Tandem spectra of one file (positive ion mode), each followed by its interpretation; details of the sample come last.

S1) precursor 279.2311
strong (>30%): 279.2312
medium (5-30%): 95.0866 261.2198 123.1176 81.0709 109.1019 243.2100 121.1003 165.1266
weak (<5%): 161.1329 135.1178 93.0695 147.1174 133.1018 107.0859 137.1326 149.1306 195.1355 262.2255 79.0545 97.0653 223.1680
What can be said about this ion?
The ion is C18H31O2+. Class: Fatty Acyls. Eluted at 6.2 min.
Annotated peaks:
- 279.2312 precursor
- 261.2198 C18H29O+
- 243.2100 C18H27+
- 223.1680 C14H23O2+
- 165.1266 C11H17O+
- 161.1329 C12H17+
- 147.1174 C11H15+
- 137.1326 C10H17+
- 133.1018 C10H13+
- 123.1176 C9H15+
- 121.1003 C9H13+
- 109.1019 C8H13+
- 107.0859 C8H11+
- 97.0653 C6H9O+
- 93.0695 C7H9+
- 79.0545 C6H7+

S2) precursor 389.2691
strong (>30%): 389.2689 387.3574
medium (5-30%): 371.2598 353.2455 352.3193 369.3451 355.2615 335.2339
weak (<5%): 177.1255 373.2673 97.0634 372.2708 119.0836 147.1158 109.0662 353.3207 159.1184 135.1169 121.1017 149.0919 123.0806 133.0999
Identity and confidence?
Ion C24H37O4+, likely [M+H]+ of C24H36O4; structure open. Eluted at 6.0 min.

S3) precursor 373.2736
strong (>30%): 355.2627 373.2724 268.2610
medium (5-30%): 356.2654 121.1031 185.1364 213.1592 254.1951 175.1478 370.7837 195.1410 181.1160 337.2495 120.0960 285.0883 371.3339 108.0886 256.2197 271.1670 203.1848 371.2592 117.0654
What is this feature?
The ion is C24H37O3+. Eluted at 6.5 min.

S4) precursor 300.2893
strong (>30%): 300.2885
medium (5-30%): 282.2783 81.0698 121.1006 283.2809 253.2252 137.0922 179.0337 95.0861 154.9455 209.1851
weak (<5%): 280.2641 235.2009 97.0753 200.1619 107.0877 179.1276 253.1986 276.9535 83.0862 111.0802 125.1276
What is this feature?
The ion is C18H38NO2+. Eluted at 6.6 min.

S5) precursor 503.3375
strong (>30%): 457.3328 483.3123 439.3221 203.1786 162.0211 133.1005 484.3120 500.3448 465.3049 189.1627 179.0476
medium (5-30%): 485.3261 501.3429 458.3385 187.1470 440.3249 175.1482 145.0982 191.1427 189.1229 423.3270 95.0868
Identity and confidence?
[M+H]+ of C30H46O6; a weak lead is Medicagenic acid, CC1(C)CCC2(C(=O)O)CCC3(C)C(=CCC4C5(C)CC(O)C(O)C(C)(C(=O)O)C5CCC43C)C2C1 or something close to it. Eluted at 6.6 min.

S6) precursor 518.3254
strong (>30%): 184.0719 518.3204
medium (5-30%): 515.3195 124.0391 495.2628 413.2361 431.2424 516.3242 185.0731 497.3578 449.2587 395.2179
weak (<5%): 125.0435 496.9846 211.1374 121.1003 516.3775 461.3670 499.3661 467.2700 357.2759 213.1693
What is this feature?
Tentatively the lipid LPC 18:3 (C26H48NO7P, [M+H]+). This scan alone may not settle the call. Eluted at 6.7 min.
Annotated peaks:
- 518.3204 precursor
- 395.2179 C18H36O7P+
- 184.0719 C5H15NO4P+
- 124.0391 C6H6NO2+
- 121.1003 C9H13+

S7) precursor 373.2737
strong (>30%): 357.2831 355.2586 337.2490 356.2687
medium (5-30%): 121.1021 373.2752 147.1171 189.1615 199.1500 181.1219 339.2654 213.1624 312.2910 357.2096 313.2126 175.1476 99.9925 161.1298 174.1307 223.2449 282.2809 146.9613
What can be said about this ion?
The ion is C24H37O3+. Eluted at 6.8 min.

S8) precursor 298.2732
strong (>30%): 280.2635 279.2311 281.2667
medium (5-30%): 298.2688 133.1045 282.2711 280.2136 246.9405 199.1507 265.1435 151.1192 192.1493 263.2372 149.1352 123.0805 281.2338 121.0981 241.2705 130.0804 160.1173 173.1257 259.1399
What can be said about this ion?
The ion is C18H36NO2+. Some main peaks are unassigned, so the spectrum may be mixed. Eluted at 6.5 min.

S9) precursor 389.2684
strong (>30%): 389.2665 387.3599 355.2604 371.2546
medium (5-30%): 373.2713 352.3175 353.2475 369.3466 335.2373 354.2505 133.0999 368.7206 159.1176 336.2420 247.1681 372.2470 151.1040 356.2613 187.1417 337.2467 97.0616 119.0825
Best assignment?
The ion is C24H37O4+. Eluted at 6.0 min.

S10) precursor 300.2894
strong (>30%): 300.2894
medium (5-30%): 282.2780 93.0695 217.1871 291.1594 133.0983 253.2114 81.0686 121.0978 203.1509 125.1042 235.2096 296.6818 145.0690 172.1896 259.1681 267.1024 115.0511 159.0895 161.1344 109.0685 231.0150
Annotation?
The ion is C18H38NO2+. Eluted at 6.6 min.

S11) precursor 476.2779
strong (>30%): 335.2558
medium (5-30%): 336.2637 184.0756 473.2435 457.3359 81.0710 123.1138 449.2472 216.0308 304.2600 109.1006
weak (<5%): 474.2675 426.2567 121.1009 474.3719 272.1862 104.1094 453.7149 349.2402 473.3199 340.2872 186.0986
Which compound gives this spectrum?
Tentative composition C23H43NO7P+. Class: Glycerophospholipids. Eluted at 6.7 min.
Annotated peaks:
- 336.2637 C17H39NO3P+
- 335.2558 C21H35O3+
- 272.1862 C14H26NO4+
- 184.0756 C12H10NO+
- 121.1009 C9H13+
- 109.1006 C8H13+

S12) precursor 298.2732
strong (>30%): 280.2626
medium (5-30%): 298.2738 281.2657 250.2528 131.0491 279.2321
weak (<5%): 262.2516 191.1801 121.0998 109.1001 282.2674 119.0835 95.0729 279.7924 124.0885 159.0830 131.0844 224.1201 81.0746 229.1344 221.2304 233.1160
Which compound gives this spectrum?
Tentatively the lipid SPB 18:2;O2 (C18H35NO2, [M+H]+). Eluted at 6.4 min.
Annotated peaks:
- 298.2738 precursor
- 280.2626 C18H34NO+
- 250.2528 C17H32N+

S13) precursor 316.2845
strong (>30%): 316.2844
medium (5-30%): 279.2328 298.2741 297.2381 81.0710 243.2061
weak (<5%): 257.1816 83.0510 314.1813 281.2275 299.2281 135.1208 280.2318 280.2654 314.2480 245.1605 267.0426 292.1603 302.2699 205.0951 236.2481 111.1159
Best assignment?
Tentative composition C18H38NO3+. Eluted at 6.3 min.

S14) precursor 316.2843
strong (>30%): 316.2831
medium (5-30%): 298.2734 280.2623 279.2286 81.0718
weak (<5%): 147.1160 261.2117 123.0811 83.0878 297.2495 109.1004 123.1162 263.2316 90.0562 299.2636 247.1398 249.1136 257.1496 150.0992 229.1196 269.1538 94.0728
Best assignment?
The ion is C18H38NO3+. Eluted at 6.3 min.

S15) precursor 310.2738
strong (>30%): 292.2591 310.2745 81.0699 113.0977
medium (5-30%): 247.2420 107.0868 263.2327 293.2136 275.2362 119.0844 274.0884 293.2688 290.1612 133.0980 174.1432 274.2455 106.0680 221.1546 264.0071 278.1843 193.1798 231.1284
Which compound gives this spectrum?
The ion is C19H36NO2+. Some main peaks are unassigned, so the spectrum may be mixed. Eluted at 6.6 min.

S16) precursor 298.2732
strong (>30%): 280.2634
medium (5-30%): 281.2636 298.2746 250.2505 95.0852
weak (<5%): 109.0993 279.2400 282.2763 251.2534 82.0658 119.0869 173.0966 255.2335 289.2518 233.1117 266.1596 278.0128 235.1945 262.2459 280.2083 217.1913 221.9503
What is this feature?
Ion C18H36NO2+, likely [M+H]+ of C18H35NO2; structure open. This scan alone may not settle the call. Eluted at 6.6 min.
Annotated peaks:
- 298.2746 precursor
- 280.2634 C18H34NO+
- 95.0852 C7H11+

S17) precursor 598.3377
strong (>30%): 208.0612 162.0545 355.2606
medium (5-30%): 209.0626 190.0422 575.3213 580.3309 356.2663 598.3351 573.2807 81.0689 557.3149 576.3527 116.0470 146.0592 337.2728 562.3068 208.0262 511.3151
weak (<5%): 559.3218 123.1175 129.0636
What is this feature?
Tentative formulas, best first: C31H52NO8S+ (score 0.08, explains 76%). Eluted at 6.5 min.

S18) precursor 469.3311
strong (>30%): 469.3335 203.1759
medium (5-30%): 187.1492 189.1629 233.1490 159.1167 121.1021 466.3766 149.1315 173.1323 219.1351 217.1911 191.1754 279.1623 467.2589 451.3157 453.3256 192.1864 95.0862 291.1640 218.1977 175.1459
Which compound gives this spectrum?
The ion is C30H45O4+. Eluted at 6.3 min.

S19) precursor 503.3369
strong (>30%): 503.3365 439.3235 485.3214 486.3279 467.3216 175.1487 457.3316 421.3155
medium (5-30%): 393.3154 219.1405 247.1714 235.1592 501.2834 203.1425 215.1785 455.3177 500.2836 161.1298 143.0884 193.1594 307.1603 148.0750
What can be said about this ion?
The ion is C30H47O6+. Eluted at 6.4 min.

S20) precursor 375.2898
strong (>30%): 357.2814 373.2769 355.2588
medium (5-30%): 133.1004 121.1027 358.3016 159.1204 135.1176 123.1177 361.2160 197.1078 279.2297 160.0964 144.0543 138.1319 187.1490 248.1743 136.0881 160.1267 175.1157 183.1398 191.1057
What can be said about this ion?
The ion is C24H39O3+. This scan alone may not settle the call. Eluted at 6.0 min.

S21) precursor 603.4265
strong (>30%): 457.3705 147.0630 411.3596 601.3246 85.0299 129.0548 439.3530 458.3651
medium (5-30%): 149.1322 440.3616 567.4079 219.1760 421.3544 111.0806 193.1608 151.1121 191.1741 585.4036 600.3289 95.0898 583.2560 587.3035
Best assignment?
Tentative composition C36H59O7+. This scan alone may not settle the call. Eluted at 6.0 min.

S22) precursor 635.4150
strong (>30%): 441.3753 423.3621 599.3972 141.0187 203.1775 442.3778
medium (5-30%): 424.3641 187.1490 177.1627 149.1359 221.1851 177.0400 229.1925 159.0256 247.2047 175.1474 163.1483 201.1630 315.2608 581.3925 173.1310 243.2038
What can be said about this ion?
Ion C36H59O9+, likely [M+H]+ of C36H58O9; structure open. Eluted at 6.4 min.
Annotated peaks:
- 599.3972 C36H55O7+
- 423.3621 C30H47O+
- 247.2047 C17H27O+
- 201.1630 C15H21+
- 187.1490 C14H19+
- 177.1627 C13H21+
- 177.0400 C6H9O6+
- 175.1474 C13H19+
- 163.1483 C12H19+
- 141.0187 C6H5O4+

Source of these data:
Organism: Mus musculus
MS platform: maXis
Preparation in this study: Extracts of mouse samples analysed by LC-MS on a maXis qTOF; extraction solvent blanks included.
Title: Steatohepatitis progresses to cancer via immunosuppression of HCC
